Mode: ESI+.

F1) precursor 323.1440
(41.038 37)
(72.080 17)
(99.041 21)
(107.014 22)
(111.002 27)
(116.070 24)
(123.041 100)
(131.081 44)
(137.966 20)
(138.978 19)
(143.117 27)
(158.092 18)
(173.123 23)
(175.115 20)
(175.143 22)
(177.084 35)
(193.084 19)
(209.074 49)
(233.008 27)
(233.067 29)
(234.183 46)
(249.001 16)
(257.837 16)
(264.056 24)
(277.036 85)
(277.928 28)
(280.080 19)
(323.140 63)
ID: Low-mass fragments fit 131.081 C5H11N2O2+, 116.070 C5H10NO2+, 72.080 C4H10N+, 41.038 C3H5+.

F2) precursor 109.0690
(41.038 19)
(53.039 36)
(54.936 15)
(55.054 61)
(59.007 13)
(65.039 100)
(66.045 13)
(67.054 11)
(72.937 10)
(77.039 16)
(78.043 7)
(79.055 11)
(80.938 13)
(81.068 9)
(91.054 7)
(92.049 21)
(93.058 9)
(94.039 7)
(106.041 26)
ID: No confident match or formula.

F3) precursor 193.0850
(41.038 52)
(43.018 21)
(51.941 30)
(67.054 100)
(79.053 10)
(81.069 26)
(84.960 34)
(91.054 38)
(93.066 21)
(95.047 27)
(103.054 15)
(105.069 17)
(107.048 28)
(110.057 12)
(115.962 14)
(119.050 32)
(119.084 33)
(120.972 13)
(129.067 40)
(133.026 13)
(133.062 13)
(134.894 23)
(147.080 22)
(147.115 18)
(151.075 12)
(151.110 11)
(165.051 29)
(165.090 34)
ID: Tentative composition C11H13O3+. (p = 0.81).
Peaks: 151.075 C9H11O2+; 147.080 C10H11O+; 119.084 C9H11+; 119.050 C8H7O+; 105.069 C8H9+; 103.054 C8H7+; 91.054 C7H7+; 81.069 C6H9+; 79.053 C6H7+; 67.054 C5H7+; 43.018 C2H3O+; 41.038 C3H5+

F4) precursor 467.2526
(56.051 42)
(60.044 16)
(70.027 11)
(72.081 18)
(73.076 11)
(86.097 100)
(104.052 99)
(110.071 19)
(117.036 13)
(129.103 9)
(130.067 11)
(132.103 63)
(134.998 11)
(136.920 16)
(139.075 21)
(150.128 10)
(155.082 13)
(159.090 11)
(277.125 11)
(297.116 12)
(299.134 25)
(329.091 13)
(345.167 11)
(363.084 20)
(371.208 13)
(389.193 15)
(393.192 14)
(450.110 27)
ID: Low-mass fragments fit 150.128 C10H16N+, 129.103 C6H13N2O+, 86.097 C5H12N+, 73.076 C3H9N2+, 72.081 C4H10N+, 70.027 C3H4NO+, 60.044 C2H6NO+.

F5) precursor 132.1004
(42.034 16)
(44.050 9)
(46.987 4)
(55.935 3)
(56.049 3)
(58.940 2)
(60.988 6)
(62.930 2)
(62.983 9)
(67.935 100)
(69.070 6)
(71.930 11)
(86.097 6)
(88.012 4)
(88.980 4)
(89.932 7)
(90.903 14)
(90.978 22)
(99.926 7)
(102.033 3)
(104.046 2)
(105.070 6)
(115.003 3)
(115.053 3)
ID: Low-mass fragments fit 86.097 C5H12N+, 69.070 C5H9+.

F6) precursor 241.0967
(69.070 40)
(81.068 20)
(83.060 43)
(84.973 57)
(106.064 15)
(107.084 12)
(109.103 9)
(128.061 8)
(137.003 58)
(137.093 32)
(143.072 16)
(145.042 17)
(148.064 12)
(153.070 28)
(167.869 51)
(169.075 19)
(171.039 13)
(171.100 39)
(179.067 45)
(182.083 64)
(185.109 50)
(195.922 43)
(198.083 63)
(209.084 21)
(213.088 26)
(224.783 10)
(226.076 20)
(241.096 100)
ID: Low-mass fragments fit 83.060 C4H7N2+, 69.070 C5H9+.

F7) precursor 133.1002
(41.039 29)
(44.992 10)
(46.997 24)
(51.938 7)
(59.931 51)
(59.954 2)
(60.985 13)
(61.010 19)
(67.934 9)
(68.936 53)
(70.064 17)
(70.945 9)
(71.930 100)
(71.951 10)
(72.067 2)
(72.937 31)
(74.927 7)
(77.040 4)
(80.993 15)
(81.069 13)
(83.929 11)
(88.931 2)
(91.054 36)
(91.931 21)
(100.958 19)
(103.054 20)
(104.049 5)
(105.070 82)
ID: Precursor loses C3H6 to 91.054. Low-mass fragments fit 105.070 C8H9+, 103.054 C8H7+, 41.039 C3H5+.

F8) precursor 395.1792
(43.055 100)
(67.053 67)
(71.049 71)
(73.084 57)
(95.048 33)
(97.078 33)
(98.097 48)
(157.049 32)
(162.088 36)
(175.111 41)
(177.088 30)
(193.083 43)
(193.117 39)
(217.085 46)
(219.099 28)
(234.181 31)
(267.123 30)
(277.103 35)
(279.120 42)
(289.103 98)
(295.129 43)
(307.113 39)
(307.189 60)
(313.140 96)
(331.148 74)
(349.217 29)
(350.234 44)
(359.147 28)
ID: Low-mass fragments fit 98.097 C6H12N+, 43.055 C3H7+.

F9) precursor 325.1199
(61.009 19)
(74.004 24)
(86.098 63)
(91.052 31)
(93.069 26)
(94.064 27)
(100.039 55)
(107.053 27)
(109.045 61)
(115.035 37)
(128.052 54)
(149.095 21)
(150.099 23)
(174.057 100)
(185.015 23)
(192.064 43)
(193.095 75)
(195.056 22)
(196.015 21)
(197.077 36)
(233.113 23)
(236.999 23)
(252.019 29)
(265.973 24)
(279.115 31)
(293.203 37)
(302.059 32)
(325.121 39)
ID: Precursor loses CH2O2 to 279.115. Low-mass fragments fit 100.039 C4H6NO2+.

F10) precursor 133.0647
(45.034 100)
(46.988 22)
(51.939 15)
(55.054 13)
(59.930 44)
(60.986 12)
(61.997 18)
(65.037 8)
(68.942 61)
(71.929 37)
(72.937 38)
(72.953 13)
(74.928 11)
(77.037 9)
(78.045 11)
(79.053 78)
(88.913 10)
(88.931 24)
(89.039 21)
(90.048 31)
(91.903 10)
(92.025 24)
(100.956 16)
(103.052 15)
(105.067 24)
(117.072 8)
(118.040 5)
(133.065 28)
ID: Likely formula C9H8O ([M+H]+, ion C9H9O+).

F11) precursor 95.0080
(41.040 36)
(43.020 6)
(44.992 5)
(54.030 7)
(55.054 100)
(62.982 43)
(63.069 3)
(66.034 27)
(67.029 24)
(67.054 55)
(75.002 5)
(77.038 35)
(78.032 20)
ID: Precursor loses CH4O to 62.982.

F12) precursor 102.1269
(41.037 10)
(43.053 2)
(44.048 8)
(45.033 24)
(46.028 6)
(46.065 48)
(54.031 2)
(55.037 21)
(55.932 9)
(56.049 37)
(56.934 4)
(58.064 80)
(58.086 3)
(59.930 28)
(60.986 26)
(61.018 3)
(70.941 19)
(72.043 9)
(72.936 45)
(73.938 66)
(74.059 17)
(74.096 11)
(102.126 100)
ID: Tentative composition C6H16N+. The call may need more than this one scan.

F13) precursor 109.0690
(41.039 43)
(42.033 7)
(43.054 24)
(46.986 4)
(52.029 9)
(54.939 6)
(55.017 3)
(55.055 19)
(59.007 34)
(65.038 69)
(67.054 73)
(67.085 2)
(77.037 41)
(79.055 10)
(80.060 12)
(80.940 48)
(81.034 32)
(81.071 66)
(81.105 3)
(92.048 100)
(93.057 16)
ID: No confident match or formula.

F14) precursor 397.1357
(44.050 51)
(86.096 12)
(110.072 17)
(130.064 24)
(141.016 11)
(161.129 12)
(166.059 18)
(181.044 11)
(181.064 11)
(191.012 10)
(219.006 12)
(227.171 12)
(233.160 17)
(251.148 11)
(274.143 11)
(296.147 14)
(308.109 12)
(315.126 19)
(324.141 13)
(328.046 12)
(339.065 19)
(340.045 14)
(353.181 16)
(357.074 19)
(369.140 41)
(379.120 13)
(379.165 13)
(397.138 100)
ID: Precursor loses CO to 369.140. Low-mass fragments fit 86.096 C5H12N+, 44.050 C2H6N+.

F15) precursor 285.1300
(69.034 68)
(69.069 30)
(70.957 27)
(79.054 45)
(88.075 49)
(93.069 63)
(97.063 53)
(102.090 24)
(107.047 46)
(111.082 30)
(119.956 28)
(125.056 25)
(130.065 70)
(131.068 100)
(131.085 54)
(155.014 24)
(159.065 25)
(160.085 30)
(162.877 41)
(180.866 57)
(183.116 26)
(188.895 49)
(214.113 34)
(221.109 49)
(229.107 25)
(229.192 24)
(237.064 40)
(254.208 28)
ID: Low-mass fragments fit 130.065 C9H8N+, 93.069 C7H9+, 88.075 C4H10NO+, 79.054 C6H7+, 69.069 C5H9+.

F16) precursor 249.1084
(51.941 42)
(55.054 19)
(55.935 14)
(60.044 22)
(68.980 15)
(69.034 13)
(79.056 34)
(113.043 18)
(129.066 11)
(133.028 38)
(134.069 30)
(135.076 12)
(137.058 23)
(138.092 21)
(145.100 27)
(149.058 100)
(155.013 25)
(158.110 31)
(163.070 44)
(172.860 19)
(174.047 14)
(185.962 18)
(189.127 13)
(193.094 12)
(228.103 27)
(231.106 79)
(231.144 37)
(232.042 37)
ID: Low-mass fragments fit 138.092 C8H12NO+, 69.034 C4H5O+, 60.044 C2H6NO+, 55.054 C4H7+.

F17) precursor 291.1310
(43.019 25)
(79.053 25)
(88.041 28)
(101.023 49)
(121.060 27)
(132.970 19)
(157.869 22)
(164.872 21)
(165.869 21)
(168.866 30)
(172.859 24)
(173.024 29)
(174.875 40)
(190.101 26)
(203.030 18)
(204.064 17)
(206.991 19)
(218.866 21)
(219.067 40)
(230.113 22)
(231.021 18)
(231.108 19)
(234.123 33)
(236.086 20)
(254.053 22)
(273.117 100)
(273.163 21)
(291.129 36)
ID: Low-mass fragments fit 101.023 C4H5O3+, 43.019 C2H3O+.

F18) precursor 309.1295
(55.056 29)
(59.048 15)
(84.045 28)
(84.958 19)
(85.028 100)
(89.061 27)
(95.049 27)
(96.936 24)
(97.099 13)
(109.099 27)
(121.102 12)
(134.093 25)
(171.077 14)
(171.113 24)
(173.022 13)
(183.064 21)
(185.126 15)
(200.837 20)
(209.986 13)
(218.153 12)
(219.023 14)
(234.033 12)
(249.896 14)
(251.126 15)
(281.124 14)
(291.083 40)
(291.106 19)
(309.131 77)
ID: Tentative composition C14H22NaO6+. The call may need more than this one scan. (p = 0.57).
Peaks: 309.131 C14H22NaO6+ (precursor); 183.064 C9H11O4+; 171.077 C10H12NaO+; 121.102 C9H13+; 95.049 C6H7O+; 89.061 C4H9O2+; 85.028 C4H5O2+; 59.048 C3H7O+

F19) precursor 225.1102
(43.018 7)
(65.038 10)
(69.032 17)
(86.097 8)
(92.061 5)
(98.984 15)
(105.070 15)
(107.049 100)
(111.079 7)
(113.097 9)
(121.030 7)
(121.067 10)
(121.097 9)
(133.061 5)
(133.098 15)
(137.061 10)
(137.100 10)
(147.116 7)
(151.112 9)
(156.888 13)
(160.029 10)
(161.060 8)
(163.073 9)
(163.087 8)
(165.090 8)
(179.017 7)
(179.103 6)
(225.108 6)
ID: Low-mass fragments fit 113.097 C7H13O+, 86.097 C5H12N+, 65.038 C5H5+, 43.018 C2H3O+.

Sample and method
Organism or sample type: Homo sapiens
MS platform: 6545 Q-TOF LC/MS
Study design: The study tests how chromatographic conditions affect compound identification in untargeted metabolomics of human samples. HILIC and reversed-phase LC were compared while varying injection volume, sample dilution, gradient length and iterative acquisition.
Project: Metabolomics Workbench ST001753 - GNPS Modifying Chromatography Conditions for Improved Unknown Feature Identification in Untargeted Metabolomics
Keywords: GNPS
